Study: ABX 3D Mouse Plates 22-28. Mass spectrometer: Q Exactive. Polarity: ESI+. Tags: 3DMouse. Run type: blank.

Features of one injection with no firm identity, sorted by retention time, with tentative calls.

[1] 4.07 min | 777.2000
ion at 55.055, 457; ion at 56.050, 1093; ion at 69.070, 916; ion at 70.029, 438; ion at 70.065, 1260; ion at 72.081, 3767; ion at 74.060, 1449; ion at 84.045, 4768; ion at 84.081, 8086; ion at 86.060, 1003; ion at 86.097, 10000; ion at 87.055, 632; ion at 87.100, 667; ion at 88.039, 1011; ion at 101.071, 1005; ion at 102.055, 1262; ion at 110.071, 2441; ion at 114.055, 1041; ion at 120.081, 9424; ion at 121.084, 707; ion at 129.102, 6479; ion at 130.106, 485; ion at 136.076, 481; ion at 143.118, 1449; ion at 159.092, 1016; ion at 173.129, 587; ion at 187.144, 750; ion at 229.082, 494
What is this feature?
By mass alone: 173.129 C8H17N2O2+, 159.092 C10H11N2+, 143.118 C7H15N2O+, 129.102 C6H13N2O+, 120.081 C8H10N+, 114.055 C5H8NO2+, 110.071 C5H8N3+, 102.055 C4H8NO2+, 101.071 C4H9N2O+, 88.039 C3H6NO2+, 87.055 C3H7N2O+, 86.097 C5H12N+, 86.060 C4H8NO+, 84.081 C5H10N+, 84.045 C4H6NO+, 74.060 C3H8NO+, 72.081 C4H10N+, 70.065 C4H8N+, 69.070 C5H9+, 56.050 C3H6N+.

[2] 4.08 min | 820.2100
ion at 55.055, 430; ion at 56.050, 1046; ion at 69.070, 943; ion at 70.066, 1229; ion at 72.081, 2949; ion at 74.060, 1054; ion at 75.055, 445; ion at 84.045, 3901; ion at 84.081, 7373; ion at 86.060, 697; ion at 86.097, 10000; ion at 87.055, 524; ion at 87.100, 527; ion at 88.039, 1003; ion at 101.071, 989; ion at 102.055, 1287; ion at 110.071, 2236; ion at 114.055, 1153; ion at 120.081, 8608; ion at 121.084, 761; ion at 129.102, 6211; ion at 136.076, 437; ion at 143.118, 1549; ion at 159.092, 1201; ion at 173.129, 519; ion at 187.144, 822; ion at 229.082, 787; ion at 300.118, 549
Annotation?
By mass alone: 173.129 C8H17N2O2+, 159.092 C10H11N2+, 143.118 C7H15N2O+, 129.102 C6H13N2O+, 120.081 C8H10N+, 114.055 C5H8NO2+, 110.071 C5H8N3+, 102.055 C4H8NO2+, 101.071 C4H9N2O+, 88.039 C3H6NO2+, 87.055 C3H7N2O+, 86.097 C5H12N+, 86.060 C4H8NO+, 84.081 C5H10N+, 84.045 C4H6NO+, 74.060 C3H8NO+, 72.081 C4H10N+, 70.066 C4H8N+, 69.070 C5H9+, 56.050 C3H6N+.

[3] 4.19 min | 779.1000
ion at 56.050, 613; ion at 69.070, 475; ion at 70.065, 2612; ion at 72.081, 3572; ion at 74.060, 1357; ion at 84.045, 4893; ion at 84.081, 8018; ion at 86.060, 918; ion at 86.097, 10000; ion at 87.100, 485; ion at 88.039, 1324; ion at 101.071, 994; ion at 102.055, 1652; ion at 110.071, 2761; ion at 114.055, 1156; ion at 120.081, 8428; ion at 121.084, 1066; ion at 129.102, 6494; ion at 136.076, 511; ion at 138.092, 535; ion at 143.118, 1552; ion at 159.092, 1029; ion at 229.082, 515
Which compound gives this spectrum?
By mass alone: 159.092 C10H11N2+, 143.118 C7H15N2O+, 138.092 C8H12NO+, 136.076 C8H10NO+, 129.102 C6H13N2O+, 120.081 C8H10N+, 114.055 C5H8NO2+, 110.071 C5H8N3+, 102.055 C4H8NO2+, 101.071 C4H9N2O+, 88.039 C3H6NO2+, 86.097 C5H12N+, 86.060 C4H8NO+, 84.081 C5H10N+, 84.045 C4H6NO+, 74.060 C3H8NO+, 72.081 C4H10N+, 70.065 C4H8N+, 56.050 C3H6N+.

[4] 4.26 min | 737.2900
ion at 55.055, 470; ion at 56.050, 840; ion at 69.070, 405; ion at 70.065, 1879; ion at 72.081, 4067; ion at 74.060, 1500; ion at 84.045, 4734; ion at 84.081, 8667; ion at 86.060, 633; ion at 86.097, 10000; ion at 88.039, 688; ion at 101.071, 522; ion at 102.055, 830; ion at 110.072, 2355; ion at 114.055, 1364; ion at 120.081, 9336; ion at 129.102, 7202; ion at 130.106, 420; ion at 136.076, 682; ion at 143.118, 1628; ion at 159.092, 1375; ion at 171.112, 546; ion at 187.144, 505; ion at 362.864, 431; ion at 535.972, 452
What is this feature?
By mass alone: 159.092 C10H11N2+, 143.118 C7H15N2O+, 136.076 C8H10NO+, 129.102 C6H13N2O+, 120.081 C8H10N+, 114.055 C5H8NO2+, 110.072 C5H8N3+, 102.055 C4H8NO2+, 101.071 C4H9N2O+, 88.039 C3H6NO2+, 86.097 C5H12N+, 86.060 C4H8NO+, 84.081 C5H10N+, 84.045 C4H6NO+, 74.060 C3H8NO+, 72.081 C4H10N+, 70.065 C4H8N+, 56.050 C3H6N+.

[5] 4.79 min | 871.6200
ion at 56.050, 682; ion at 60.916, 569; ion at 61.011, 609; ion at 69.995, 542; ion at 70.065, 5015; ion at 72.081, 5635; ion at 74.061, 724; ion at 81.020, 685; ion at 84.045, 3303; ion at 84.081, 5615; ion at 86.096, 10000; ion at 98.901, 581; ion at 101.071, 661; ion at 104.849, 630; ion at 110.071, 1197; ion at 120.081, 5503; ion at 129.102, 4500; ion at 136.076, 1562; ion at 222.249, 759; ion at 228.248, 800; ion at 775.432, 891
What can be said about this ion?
By mass alone: 136.076 C8H10NO+, 129.102 C6H13N2O+, 120.081 C8H10N+, 110.071 C5H8N3+, 101.071 C4H9N2O+, 86.096 C5H12N+, 84.081 C5H10N+, 84.045 C4H6NO+, 72.081 C4H10N+, 70.065 C4H8N+, 56.050 C3H6N+.

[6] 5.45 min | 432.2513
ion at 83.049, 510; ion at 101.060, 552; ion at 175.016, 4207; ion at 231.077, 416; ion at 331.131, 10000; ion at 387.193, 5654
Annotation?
Tentative formulas, best first: C21H39NO6P+ 0.55. Assuming C21H39NO6P+: main product ions: 387.193 C19H32O6P+, 331.131 C15H24O6P+, 231.077 C10H16O4P+, 175.016 C6H8O4P+, 101.060 C5H9O2+, 83.049 C5H7O+. Losses from the precursor: C2H7N to 387.193.

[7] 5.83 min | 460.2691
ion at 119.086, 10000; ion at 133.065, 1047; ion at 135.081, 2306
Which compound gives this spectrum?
Likely formula C26H34O6 ([M+NH4]+, ion C26H38NO6+). This scan alone may not settle the call.
Assigned peaks: 135.081 C9H11O+; 133.065 C9H9O+; 119.086 C9H11+

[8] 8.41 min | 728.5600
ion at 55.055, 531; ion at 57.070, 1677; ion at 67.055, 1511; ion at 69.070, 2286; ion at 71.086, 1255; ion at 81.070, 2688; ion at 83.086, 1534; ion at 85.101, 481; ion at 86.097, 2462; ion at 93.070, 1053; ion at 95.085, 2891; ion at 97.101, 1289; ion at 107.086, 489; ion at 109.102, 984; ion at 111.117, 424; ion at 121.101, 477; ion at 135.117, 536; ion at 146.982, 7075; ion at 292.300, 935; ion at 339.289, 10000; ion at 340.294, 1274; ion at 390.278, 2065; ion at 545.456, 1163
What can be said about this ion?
Likely formula C41H78NO7P ([M+H]+, ion C41H79NO7P+). Class: Glycerophospholipids.
Assigned peaks: 545.456 C35H61O4+; 390.278 C20H41NO4P+; 339.289 C21H39O3+; 292.300 C20H38N+; 135.117 C10H15+; 121.101 C9H13+; 111.117 C8H15+; 109.102 C8H13+; 107.086 C8H11+; 97.101 C7H13+; 95.085 C7H11+; 93.070 C7H9+; 86.097 C5H12N+; 85.101 C6H13+; 83.086 C6H11+; 81.070 C6H9+; 71.086 C5H11+; 69.070 C5H9+; 67.055 C5H7+; 57.070 C4H9+; 55.055 C4H7+
